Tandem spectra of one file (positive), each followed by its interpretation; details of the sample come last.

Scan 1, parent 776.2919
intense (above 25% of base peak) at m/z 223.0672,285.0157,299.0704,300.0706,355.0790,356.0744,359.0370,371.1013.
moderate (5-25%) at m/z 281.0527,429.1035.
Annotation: Likely siloxane background ion. A better scan would help confirm this. Eluted at 762 s.

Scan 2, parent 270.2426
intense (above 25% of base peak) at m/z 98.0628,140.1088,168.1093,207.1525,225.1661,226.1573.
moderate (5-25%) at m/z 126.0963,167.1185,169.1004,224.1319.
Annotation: Best ion formula, uncertain: C16H32NO2+. Some main peaks are unassigned, so the spectrum may be mixed. Eluted at 779 s.

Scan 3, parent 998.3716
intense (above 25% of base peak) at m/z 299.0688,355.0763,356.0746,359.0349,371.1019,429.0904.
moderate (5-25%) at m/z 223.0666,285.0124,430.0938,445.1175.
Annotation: Likely siloxane background ion. Eluted at 807 s.

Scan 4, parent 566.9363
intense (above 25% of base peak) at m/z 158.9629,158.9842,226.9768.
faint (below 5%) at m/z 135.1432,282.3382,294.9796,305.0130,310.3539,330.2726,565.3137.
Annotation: Likely inorganic or metal-containing ion. A better scan would help confirm this. Eluted at 849 s.

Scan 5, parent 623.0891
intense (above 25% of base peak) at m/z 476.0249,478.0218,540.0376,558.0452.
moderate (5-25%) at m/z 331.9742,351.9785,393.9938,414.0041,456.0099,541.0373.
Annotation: Candidate ion formulas, none certain: C18H29N2O18P2+ 0.18. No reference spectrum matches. Eluted at 859 s.

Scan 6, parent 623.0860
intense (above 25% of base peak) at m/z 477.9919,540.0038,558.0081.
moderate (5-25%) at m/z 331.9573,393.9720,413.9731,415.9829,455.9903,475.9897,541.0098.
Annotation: Candidate ion formulas, none certain: C22H27N2O15S2+ 0.16. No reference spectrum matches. Eluted at 1005 s.

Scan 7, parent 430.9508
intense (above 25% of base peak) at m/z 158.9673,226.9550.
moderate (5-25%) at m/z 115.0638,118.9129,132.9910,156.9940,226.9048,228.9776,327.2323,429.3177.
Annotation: Likely inorganic or metal-containing ion. A better scan would help confirm this. Eluted at 1211 s.

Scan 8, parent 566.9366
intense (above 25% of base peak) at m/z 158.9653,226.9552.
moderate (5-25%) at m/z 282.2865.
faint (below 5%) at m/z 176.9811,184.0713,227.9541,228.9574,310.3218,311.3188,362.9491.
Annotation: Likely inorganic or metal-containing ion. A better scan would help confirm this. Eluted at 1213 s.

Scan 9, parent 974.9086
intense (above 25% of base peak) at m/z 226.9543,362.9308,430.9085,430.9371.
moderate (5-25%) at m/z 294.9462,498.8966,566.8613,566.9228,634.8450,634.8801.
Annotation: Best ion formula, uncertain: C62H120NO6+. A better scan would help confirm this. Some main peaks are unassigned, so the spectrum may be mixed. Eluted at 1217 s.

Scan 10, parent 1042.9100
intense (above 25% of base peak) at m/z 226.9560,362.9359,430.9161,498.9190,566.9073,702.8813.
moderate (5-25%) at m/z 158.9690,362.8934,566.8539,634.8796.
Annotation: Best ion formula, uncertain: C63H121NNaO8+. Another ion of the same compound would help confirm this. Some main peaks are unassigned, so the spectrum may be mixed. Eluted at 1218 s.

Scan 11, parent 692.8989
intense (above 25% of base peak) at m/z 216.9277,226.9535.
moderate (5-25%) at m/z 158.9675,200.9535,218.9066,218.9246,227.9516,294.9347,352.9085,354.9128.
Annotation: Likely inorganic or metal-containing ion. A better scan would help confirm this. Eluted at 1220 s.

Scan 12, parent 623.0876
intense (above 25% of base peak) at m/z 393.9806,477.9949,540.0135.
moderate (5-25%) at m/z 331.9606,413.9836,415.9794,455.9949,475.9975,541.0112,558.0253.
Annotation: Candidate ion formulas, none certain: C18H29N2O18P2+ 0.10. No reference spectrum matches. Eluted at 1231 s.

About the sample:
Source given for the study: Colostethus panamansis
Acquired on: maXis
Study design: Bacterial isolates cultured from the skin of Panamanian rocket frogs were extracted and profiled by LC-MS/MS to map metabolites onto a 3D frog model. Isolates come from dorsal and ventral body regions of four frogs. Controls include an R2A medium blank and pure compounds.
Sample metadata: medium: R2A broth; setting: ventral skin; extract: ethyl acetate
Study: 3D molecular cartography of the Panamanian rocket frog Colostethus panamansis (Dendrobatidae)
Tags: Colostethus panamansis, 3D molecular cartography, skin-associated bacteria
